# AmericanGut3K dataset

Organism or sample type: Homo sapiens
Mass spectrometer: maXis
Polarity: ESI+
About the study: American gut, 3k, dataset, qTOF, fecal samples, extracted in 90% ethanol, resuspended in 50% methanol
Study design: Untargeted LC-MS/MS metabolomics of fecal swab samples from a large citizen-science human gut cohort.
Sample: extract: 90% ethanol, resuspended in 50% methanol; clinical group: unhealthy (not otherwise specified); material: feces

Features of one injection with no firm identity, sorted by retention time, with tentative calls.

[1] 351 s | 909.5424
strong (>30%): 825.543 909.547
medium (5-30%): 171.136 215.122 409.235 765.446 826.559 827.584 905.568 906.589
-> Unknown.

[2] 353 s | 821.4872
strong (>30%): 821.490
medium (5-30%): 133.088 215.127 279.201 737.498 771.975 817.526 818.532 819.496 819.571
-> Ion formula probably C39H74NaO16+. This ion alone may not settle the call.

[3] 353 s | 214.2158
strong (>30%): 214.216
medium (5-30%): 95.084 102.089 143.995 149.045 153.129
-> Ion formula probably C13H28NO+.

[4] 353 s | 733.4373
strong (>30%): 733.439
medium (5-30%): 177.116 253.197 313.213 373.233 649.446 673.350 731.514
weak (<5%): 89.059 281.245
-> By mass alone: 89.059 C4H9O2+. Often a marker: 89.059 (polyethylene glycol unit); isomers are possible.

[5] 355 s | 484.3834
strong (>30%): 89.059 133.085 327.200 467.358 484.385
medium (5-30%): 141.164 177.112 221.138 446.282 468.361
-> Mass differences fit NH3 to 467.358. Peaks explained: 467.358 C24H51O8+, 327.200 C14H31O8+, 89.059 C4H9O2+. [M+NH4]+ of C24H50O8; a weak lead is CCCCCCCCCCOCCOCCOCCOCCOCCOCCOCCO or something close to it. (p = 0.57).
Possible structures for C24H50O8 [M+NH4]+ (probability): CCCCCCCCCCOCCOCCOCCOCCOCCOCCOCCO: 0.57; CC(C)CCCCCCCOCCOCCOCCOCCOCCOCCOCCO: 0.06; other: 0.37

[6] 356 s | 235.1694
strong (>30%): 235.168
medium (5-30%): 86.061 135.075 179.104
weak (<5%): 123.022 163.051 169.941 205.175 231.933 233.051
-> Ion formula probably C15H23O2+.

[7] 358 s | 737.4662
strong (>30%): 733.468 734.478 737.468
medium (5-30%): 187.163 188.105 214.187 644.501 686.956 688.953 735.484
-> Unassigned.

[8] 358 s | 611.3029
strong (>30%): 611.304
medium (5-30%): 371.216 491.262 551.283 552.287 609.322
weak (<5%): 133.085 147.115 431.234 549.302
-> Mass differences fit C2H4O2 to 551.283. Ion formula probably C29H48NaO12+. This scan alone may not settle the call.

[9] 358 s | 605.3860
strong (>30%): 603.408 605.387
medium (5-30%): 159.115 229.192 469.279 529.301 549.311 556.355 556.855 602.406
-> Ion formula probably C29H58NaO11+. This ion alone may not settle the call.

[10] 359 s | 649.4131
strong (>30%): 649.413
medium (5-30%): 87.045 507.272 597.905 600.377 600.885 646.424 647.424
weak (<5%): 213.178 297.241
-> Ion formula probably C31H62NaO12+. This ion alone may not settle the call.

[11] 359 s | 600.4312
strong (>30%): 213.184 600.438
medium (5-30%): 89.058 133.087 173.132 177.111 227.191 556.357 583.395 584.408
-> By mass alone: 173.132 C13H17+, 133.087 C6H13O3+. Often a marker: 133.087 (polyethylene glycol unit); isomers are possible.

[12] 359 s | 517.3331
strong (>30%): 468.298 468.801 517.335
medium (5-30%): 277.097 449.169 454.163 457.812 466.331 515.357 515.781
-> No confident match or formula.

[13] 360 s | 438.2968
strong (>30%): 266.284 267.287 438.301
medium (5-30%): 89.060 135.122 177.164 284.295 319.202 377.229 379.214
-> By mass alone: 89.060 C4H9O2+. Often a marker: 89.060 (polyethylene glycol unit); isomers are possible.

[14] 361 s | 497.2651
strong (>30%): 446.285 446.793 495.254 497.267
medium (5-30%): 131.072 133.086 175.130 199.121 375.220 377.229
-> By mass alone: 133.086 C6H13O3+. Often a marker: 133.086 (polyethylene glycol unit); isomers are possible.

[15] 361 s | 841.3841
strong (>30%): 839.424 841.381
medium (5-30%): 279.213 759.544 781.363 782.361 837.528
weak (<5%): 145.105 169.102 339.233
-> Mass differences fit C2H4O2 to 781.363. Ion formula probably C41H54N8NaO10+. This scan alone may not settle the call.
